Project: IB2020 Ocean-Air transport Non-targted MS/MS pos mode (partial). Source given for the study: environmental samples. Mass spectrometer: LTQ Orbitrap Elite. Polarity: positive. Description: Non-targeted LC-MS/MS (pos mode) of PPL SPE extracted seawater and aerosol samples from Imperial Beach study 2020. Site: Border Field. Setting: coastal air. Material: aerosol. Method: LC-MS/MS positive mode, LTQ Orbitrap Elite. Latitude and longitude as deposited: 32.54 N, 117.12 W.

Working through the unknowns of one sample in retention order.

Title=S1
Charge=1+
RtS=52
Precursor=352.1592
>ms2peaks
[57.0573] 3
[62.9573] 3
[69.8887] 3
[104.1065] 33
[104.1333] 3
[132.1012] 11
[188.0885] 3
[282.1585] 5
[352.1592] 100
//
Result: Candidate ion formulas, none certain: C14H26NO9+, score 0.25. Low-mass fragments fit 132.1012 C6H14NO2+, 104.1065 C5H14NO+.

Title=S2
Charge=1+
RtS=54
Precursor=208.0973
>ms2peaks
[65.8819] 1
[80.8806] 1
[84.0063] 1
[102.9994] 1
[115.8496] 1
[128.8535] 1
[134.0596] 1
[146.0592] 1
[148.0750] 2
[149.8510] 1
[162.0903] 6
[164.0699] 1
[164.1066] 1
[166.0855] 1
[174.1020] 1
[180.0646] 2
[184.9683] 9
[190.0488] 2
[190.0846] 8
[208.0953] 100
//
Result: Precursor loses CO2 to 164.1066. Low-mass fragments fit 166.0855 C9H12NO2+, 164.1066 C10H14NO+, 162.0903 C10H12NO+.

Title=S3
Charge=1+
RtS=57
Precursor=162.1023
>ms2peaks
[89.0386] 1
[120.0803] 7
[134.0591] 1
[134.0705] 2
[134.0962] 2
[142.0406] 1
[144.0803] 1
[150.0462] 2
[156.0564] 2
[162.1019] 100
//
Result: Best ion formula, uncertain: C9H12N3+.
Peak formulas, by exact mass: m/z 162.1019 C9H12N3+ precursor; m/z 134.0705 C7H8N3+; m/z 120.0803 C8H10N+; m/z 89.0386 C7H5+

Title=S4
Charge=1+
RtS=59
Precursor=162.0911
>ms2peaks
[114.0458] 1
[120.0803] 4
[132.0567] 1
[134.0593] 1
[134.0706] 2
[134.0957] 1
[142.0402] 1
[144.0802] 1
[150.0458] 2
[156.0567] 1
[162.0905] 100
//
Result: Best ion formula, uncertain: C10H12NO+.
Peak formulas, by exact mass: m/z 162.0905 C10H12NO+ precursor; m/z 144.0802 C10H10N+; m/z 134.0957 C9H12N+; m/z 134.0593 C8H8NO+; m/z 132.0567 C9H8O+•; m/z 120.0803 C8H10N+; m/z 114.0458 C9H6+•
Chance of each structure for C10H11NO [M+H]+: 2,4,5,5a-tetrahydro-2-benzazepin-3-one, O=C1CCC2C=CC=CC2=CN1 12%; other 88%

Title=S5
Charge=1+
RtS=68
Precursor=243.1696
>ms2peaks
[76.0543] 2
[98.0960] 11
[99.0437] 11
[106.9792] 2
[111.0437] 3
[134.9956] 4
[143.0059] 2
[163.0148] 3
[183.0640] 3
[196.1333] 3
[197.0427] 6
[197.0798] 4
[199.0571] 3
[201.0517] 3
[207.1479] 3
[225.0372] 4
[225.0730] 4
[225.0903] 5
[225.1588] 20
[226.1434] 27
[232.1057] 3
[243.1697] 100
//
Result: The ion is C12H23N2O3+. A better scan would help confirm this.
Peak formulas, by exact mass: m/z 243.1697 C12H23N2O3+ precursor; m/z 226.1434 C12H20NO3+; m/z 225.1588 C12H21N2O2+; m/z 207.1479 C12H19N2O+; m/z 196.1333 C11H18NO2+; m/z 111.0437 C6H7O2+; m/z 99.0437 C5H7O2+; m/z 98.0960 C6H12N+

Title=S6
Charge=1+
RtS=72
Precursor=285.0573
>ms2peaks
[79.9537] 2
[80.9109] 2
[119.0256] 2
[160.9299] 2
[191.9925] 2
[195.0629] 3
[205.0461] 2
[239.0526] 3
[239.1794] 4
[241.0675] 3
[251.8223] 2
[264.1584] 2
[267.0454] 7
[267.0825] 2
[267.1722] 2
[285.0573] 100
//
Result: The ion is C10H14NaO8+. A better scan would help confirm this.

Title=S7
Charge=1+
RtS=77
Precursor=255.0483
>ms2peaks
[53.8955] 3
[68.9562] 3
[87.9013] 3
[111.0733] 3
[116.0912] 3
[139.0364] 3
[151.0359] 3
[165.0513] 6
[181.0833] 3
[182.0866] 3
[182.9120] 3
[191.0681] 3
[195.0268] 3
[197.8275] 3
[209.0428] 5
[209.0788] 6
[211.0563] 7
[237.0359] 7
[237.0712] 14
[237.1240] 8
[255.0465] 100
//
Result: Precursor loses CH2O2 to 209.0428, C2H4O2 to 195.0268.

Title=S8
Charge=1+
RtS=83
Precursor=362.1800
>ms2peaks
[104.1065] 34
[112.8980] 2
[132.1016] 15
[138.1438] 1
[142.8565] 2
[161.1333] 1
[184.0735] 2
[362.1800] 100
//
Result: Candidate ion formulas, none certain: C16H28NO8+, score 0.38. Low-mass fragments fit 132.1016 C6H14NO2+, 104.1065 C5H14NO+.
